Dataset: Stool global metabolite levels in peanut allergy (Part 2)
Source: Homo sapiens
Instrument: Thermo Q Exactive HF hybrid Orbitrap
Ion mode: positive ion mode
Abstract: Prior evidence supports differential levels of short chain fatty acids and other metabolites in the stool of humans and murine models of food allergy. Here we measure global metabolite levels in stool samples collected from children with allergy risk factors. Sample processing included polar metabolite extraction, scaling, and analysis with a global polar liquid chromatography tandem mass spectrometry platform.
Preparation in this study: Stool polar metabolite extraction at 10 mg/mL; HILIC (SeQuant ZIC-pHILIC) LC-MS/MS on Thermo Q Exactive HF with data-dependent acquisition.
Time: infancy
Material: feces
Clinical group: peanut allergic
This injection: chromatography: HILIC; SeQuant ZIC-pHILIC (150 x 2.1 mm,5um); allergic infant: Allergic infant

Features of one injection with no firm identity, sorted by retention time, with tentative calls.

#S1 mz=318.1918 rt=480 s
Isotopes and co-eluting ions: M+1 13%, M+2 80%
{(318.1914,100) "C15H28NO6+ precursor", (85.0292,32) "C4H5O2+", (175.0968,20) "C8H15O4+", (157.0861,13) "C8H13O3+", (259.1178,9) "C12H19O6+ (loss of C3H9N)", (60.0817,7) "C3H10N+", (55.0552,5) "C4H7+", (83.0863,4) "C6H11+", (300.3258,3), (139.0751,3) "C8H11O2+", (111.0810,2) "C7H11O+", (57.0344,2) "C3H5O+", (241.1075,2) "C12H17O5+ (loss of C3H11NO)", (69.0707,2) "C5H9+", (144.1025,1) "C7H14NO2+", (84.0816,1) "C5H10N+", (300.3672,1), (201.1239,1)}
Identity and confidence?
A weak lead: CAR 8:1;O2, C15H27NO6, [M+H]+. (p = 0.69)

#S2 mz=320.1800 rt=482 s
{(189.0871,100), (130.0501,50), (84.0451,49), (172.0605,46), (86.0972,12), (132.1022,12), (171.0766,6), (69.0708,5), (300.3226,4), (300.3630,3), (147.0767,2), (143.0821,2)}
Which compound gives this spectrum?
By mass alone: 171.0766 C7H11N2O3+, 130.0501 C5H8NO3+, 86.0972 C5H12N+, 84.0451 C4H6NO+, 69.0708 C5H9+. The spectrum may be mixed.

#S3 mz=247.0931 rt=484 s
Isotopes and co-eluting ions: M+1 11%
{(247.0925,100) "C9H15N2O6+ precursor", (90.0556,20) "C3H8NO2+", (157.0611,14) "C6H9N2O3+ (loss of C3H6O3)", (111.0558,7) "C5H7N2O+", (85.0292,6) "C4H5O2+", (97.0289,6) "C5H5O2+", (124.0874,5), (115.0395,5) "C5H7O3+", (88.0400,3) "C3H6NO2+", (69.0344,2) "C4H5O+", (70.0296,2) "C3H4NO+", (71.0135,2) "C3H3O2+", (114.0664,1), (102.0557,1) "C4H8NO2+", (133.0613,1) "C4H9N2O3+", (87.0558,1) "C3H7N2O+", (118.0687,1), (229.0827,1), (151.9514,1), (219.1172,1), (115.0701,1), (115.0485,1), (73.0288,1), (56.0506,1), (57.0343,1), (102.1333,1), (58.9309,1), (151.9637,1), (70.9206,1), (74.0554,1), (70.9639,1)}
What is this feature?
Likely 5,6-Dihydrouridine, O=C1CCN(C2OC(CO)C(O)C2O)C(=O)N1 (C9H14N2O6, [M+H]+). (p = 0.70).
Chance of each structure: 5,6-Dihydrouridine, O=C1CCN(C2OC(CO)C(O)C2O)C(=O)N1 as [M+H]+, p=0.70; CC(NC(=O)NC1OC(CO)C(O)C1O)C(=O)O as [M+H-H2O]+, p=0.19; not listed, p=0.11

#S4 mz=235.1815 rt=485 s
{(86.0971,100) "C5H12N+", (235.1809,46) "C14H23N2O+ precursor", (118.0866,37), (58.0660,9) "C3H8N+", (59.0739,2)}
What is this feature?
Likely formula C14H22N2O ([M+H]+, ion C14H23N2O+). (p = 0.81) The spectrum may be mixed.

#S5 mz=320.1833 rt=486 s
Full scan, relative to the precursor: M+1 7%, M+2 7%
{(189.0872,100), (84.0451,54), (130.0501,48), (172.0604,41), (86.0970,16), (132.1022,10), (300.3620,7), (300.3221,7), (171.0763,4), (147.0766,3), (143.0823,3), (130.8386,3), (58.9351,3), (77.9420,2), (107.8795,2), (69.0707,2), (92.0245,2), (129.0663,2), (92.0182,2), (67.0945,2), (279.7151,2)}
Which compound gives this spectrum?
By mass alone: 130.0501 C5H8NO3+, 86.0970 C5H12N+, 84.0451 C4H6NO+.

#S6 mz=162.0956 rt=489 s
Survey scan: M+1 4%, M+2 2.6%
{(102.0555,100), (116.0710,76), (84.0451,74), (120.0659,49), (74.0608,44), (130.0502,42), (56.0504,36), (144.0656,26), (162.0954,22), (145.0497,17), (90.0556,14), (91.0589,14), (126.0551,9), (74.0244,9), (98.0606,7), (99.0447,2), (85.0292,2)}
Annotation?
[M+H]+ of C6H12N2O3; a weak lead is alanyl-L-alanine, CC(N)C(=O)NC(C)C(=O)O or something close to it. Likely class: Carboxylic acids and derivatives. What was isolated is the M+1 isotope of that ion. (p = 0.64)

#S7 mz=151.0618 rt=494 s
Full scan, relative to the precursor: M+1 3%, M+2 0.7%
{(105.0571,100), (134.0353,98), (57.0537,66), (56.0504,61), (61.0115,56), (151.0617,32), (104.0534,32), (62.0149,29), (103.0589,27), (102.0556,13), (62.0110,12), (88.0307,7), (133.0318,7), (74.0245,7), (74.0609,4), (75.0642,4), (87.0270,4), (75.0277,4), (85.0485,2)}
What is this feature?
The ion is C5H12NO2S+. What was isolated is the M+1 isotope of that ion.

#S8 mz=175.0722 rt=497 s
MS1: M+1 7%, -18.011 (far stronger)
{(175.0716,100) "C6H11N2O4+ precursor", (61.0406,32), (115.0394,23) "C5H7O3+ (loss of CH4N2O)", (97.0290,22) "C5H5O2+ (loss of CH6N2O2)", (114.0555,15) "C5H8NO2+ (loss of CH3NO2)", (85.0292,14) "C4H5O2+ (loss of C2H6N2O2)", (115.0587,13), (157.0762,9), (129.1023,8), (130.0652,8), (70.0296,8) "C3H4NO+", (118.0656,6), (69.0344,5) "C4H5O+", (72.0815,5) "C4H10N+", (107.8759,3), (118.0866,2), (69.0536,2), (159.0557,2), (68.0503,2) "C4H6N+", (86.0602,2) "C4H8NO+ (loss of C2H3NO3)", (158.0608,2), (55.0553,2) "C4H7+", (80.8800,2), (71.0139,2) "C3H3O2+", (77.9418,2), (71.0428,2), (71.0849,1) "C5H11+", (74.9364,1), (57.0343,1)}
Identity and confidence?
Ion formula probably C6H11N2O4+. (p = 0.54).
Chance of each structure for C6H10N2O4 [M+H]+: NC1=NC2OC(CO)C(O)C2O1, p=0.36; NC1=NC2OCC(O)C(O)C2O1, p=0.04; not listed, p=0.60

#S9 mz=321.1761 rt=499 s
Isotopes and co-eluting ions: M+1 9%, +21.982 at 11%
{(161.0923,100) "C6H13N2O3+", (90.0556,6) "C3H8NO2+", (300.3434,3)}
Identity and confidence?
[2M+H]+ of C6H12N2O3; a weak lead is alanyl-L-alanine, CC(N)C(=O)NC(C)C(=O)O or something close to it. Likely class: Carboxylic acids and derivatives. Another ion of the same compound would help confirm this. (p = 0.67)

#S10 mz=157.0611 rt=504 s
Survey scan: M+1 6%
{(111.0558,100) "C5H7N2O+ (loss of CH2O2)", (157.0610,74) "C6H9N2O3+ precursor", (83.0611,22) "C4H7N2+ from *Cc1c[nH]cn1", (82.0533,21)}
Annotation?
Likely O=C(O)C(O)Cc1c[nH]cn1 (C6H8N2O3, [M+H]+). Likely class: Azoles. (p = 0.81).
Chance of each structure for C6H8N2O3 [M+H]+: O=C(O)C(O)Cc1c[nH]cn1, p=0.81; not listed, p=0.19

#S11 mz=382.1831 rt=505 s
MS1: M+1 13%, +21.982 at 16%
{(161.0922,100) "C6H13N2O3+", (204.0869,35) "C8H14NO5+", (222.0973,31) "C8H16NO6+", (186.0760,11) "C8H12NO4+", (138.0553,7) "C7H8NO2+", (144.0657,5) "C6H10NO3+", (90.0556,5) "C3H8NO2+", (126.0551,4) "C6H8NO2+", (96.0453,4), (168.0655,3), (84.0452,3), (98.0604,2)}
Annotation?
Ion formula probably C14H28N3O9+. (p = 0.56)

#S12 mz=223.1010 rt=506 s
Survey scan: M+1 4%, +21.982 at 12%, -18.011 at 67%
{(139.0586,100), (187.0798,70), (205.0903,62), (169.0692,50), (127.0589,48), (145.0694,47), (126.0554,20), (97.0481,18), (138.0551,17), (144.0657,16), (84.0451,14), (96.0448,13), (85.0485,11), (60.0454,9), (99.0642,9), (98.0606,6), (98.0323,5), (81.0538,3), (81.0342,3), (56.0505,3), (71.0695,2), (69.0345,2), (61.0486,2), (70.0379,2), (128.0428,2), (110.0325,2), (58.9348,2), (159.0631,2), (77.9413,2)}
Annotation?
The ion is C8H16NO6+. What was isolated is the M+1 isotope of that ion.

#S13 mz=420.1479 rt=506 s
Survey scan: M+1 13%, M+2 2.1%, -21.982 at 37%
{(420.1479,100) "C15H27NNaO11+ precursor", (258.0949,3) "C9H17NNaO6+", (300.3228,1)}
Identity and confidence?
[M+Na]+ of C15H27NO11; a weak lead is COC1C(O)C(CO)OC(OC2C(O)C(CO)OC(O)C2NC(C)=O)C1O or something close to it. Likely class: Organooxygen compounds. Another ion of the same compound would help confirm this. (p = 0.51)

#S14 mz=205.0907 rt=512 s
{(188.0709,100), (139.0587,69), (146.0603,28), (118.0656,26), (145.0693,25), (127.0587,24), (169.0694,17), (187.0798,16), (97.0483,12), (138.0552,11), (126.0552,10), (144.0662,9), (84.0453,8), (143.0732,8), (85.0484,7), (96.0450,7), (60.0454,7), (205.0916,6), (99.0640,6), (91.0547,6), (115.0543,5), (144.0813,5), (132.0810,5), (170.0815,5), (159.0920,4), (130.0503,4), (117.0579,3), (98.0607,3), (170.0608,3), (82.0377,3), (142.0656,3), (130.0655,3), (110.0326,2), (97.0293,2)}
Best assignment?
The ion is C8H14NO5+. What was isolated is the M+1 isotope of that ion. The spectrum may be mixed.

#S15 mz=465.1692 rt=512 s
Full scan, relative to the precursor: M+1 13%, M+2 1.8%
{(244.0795,100) "C8H15NNaO6+", (465.1684,4) "C16H30N2NaO12+ precursor", (300.3326,4)}
Identity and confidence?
Ion formula probably C16H30N2NaO12+. This scan alone may not settle the call. (p = 0.80)

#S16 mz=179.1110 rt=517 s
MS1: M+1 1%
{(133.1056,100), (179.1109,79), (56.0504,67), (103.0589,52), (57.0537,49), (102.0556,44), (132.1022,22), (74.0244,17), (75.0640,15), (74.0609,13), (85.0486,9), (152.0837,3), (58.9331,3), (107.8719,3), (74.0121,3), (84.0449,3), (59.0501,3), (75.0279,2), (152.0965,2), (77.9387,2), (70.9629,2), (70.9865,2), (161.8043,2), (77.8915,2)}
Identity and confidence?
The ion is C7H16NO4+. What was isolated is the M+1 isotope of that ion.
